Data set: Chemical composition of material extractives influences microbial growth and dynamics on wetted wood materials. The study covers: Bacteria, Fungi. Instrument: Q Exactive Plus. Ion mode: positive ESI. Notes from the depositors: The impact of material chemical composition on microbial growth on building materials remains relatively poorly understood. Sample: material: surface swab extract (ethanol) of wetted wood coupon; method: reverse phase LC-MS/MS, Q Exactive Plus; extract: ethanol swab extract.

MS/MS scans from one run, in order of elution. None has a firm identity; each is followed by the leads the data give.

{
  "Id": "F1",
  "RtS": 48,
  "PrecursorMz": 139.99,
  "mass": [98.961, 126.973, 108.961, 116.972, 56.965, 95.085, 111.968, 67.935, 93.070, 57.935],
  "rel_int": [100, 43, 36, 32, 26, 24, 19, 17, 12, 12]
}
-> Reads as inorganic or metal-containing ion. This scan alone may not settle the call.

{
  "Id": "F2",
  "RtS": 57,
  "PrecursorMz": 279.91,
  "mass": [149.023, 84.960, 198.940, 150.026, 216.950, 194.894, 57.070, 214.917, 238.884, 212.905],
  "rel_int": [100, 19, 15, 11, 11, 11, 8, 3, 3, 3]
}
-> Reads as inorganic or metal-containing ion.

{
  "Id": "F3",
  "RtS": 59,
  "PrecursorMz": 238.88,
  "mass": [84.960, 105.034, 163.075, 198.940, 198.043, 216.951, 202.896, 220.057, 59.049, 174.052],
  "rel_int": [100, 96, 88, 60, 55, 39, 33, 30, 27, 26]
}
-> Formula: undetermined. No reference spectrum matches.

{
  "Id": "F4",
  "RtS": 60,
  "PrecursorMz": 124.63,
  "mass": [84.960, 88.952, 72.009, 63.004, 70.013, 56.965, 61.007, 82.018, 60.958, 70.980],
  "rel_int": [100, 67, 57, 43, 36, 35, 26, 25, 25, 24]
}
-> Formula: undetermined. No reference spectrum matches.

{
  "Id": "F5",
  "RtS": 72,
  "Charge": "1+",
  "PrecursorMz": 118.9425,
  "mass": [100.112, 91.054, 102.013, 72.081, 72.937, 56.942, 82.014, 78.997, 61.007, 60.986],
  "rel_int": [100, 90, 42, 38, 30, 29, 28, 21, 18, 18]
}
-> Formula: undetermined. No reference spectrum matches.

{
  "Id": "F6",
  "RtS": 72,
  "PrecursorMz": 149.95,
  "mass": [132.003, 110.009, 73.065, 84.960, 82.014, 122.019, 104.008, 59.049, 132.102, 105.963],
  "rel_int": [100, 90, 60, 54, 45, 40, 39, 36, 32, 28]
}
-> Formula: undetermined. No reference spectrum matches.

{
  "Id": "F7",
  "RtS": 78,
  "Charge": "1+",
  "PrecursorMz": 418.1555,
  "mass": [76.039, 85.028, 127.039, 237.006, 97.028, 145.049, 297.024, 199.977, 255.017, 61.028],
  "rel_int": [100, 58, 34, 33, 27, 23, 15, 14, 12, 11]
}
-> Small ions: 76.039 C2H6NO2+, 61.028 C2H5O2+. Formula: undetermined. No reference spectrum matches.

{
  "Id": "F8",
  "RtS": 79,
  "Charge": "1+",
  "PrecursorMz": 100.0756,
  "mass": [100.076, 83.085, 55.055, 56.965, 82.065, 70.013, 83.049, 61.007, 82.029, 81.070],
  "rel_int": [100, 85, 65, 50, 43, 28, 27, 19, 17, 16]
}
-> Small ions: 55.055 C4H7+. Formula: undetermined. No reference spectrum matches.

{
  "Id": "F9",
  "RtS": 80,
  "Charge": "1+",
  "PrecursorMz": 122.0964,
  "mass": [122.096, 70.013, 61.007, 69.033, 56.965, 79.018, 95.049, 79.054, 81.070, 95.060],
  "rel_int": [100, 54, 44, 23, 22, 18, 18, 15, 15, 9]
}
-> Formula: undetermined. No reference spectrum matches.

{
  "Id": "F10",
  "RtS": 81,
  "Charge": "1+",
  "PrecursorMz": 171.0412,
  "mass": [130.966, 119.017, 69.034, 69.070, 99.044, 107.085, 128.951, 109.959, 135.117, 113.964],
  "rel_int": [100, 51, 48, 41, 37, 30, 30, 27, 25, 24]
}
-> Formula: undetermined. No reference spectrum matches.

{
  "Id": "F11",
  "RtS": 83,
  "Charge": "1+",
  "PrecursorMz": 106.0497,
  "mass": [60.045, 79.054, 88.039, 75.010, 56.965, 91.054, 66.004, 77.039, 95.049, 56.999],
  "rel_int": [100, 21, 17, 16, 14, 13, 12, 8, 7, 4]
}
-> Small ions: 88.039 C3H6NO2+, 60.045 C2H6NO+. Formula: undetermined. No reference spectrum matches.

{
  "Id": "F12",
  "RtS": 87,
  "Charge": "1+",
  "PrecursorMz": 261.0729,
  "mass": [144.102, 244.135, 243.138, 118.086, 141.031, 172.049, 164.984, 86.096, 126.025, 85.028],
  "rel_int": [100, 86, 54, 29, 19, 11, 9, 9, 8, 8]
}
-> Small ions: 118.086 C5H12NO2+, 86.096 C5H12N+. Formula: undetermined. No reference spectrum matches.

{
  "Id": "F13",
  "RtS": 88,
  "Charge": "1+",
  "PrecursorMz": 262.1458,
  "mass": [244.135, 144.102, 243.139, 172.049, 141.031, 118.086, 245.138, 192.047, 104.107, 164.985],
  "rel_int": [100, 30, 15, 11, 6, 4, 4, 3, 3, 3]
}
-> Formula: undetermined. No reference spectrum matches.

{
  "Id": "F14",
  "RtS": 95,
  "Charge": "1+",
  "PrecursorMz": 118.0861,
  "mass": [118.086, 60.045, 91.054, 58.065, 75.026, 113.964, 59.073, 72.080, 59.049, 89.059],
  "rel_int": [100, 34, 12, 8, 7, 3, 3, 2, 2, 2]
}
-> Small ions: 89.059 C4H9O2+, 72.080 C4H10N+, 60.045 C2H6NO+, 59.049 C3H7O+, 58.065 C3H8N+. Formula: undetermined. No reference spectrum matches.

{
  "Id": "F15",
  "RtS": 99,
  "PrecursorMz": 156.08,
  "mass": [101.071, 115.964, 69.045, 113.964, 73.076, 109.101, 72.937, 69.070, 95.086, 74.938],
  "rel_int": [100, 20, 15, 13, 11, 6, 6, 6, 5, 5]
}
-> Formula: undetermined. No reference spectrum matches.

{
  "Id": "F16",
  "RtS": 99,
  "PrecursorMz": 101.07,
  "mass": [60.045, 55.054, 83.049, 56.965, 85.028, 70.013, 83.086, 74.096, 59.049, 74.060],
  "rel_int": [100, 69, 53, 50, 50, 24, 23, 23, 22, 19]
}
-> Small ions: 74.060 C3H8NO+, 60.045 C2H6NO+, 59.049 C3H7O+, 55.054 C4H7+. Formula: undetermined. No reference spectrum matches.

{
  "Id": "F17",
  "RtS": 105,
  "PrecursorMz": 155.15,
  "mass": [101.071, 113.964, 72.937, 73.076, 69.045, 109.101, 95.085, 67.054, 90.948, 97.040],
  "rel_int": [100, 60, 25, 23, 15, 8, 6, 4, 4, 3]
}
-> Formula: undetermined. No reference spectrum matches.

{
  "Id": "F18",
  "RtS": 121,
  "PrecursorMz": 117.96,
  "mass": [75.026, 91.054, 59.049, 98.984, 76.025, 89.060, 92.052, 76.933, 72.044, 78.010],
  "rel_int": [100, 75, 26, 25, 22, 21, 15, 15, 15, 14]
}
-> Formula: undetermined. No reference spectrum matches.

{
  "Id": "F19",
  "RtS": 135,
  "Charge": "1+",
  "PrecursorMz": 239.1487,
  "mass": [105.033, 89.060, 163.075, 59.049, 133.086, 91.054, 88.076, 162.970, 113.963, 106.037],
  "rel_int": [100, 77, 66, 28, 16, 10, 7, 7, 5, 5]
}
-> Small ions: 89.060 C4H9O2+, 88.076 C4H10NO+, 59.049 C3H7O+. Possible markers: 89.060 (polyethylene glycol unit). Formula: undetermined. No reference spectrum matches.

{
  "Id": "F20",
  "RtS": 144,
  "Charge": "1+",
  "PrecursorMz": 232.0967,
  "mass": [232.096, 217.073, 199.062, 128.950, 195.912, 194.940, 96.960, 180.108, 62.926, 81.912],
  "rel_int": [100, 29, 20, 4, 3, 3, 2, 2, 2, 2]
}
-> Formula: undetermined. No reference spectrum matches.

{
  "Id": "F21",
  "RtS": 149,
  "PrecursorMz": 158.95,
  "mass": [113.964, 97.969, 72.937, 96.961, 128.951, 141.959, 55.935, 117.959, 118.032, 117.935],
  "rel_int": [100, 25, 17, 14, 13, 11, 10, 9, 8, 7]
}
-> Reads as inorganic or metal-containing ion.

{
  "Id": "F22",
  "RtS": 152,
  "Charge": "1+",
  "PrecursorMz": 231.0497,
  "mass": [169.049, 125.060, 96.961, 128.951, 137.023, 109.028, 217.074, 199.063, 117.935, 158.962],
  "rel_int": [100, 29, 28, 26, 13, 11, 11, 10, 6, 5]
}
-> Formula: undetermined. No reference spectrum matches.

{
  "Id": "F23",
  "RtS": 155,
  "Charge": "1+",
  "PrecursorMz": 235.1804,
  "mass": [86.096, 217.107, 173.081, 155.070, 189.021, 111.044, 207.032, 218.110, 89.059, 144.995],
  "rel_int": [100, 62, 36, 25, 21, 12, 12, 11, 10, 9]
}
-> Small ions: 86.096 C5H12N+. Possible markers: 86.096 (leucine or isoleucine immonium). Formula: undetermined. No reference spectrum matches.

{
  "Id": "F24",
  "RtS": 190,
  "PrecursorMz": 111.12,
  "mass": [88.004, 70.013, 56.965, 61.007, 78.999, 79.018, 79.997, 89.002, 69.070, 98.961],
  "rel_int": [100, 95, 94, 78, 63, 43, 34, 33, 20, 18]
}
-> Formula: undetermined. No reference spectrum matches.

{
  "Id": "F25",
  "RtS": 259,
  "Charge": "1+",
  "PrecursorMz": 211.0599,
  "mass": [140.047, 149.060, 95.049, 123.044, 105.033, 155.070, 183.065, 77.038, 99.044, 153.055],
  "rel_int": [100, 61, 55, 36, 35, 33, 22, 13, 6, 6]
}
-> Formula: undetermined. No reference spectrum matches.

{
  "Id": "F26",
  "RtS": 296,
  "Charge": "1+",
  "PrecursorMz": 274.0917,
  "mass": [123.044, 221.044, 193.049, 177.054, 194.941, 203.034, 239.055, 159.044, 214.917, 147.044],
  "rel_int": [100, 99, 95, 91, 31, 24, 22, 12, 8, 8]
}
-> Formula: undetermined. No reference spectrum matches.

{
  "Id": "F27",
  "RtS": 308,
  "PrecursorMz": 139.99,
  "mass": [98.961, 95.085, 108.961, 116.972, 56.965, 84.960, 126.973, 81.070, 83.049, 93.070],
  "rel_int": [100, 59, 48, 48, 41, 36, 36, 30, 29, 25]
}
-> Formula: undetermined. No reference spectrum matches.

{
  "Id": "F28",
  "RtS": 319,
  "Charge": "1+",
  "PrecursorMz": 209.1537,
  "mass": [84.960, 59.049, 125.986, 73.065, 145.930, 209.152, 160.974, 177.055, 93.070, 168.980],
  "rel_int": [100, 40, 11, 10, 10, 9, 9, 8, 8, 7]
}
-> Small ions: 59.049 C3H7O+. Formula: undetermined. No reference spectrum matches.

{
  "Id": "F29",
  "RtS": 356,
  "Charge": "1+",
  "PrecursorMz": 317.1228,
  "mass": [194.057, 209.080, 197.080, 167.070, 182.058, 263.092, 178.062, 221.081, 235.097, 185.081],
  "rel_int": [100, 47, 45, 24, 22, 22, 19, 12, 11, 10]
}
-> Formula: undetermined. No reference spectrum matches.

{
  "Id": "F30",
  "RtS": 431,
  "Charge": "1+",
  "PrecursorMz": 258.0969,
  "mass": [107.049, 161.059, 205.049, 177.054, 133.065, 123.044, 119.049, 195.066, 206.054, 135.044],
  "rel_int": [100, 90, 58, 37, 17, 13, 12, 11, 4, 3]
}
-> Formula: undetermined. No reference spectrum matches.

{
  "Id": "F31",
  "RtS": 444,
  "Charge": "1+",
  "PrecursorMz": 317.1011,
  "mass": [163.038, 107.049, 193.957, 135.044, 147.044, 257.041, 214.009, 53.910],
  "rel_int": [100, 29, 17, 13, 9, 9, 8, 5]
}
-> Formula: undetermined. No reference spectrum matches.

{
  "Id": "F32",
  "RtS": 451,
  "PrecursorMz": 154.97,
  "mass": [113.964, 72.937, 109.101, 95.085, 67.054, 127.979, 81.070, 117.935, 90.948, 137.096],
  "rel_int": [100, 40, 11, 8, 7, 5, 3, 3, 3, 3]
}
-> Reads as inorganic or metal-containing ion.

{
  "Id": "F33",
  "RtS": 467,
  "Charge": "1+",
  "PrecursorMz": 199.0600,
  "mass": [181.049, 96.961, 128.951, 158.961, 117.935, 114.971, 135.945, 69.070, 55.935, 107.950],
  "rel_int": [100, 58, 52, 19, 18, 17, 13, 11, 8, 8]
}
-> Small ions: 69.070 C5H9+. Formula: undetermined. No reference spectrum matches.

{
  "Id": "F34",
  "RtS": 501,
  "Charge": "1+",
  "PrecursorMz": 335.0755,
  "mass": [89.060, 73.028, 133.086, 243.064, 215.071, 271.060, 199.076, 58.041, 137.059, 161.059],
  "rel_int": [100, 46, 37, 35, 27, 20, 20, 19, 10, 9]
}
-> Small ions: 89.060 C4H9O2+, 73.028 C3H5O2+. Possible markers: 89.060 (polyethylene glycol unit). Formula: undetermined. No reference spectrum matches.
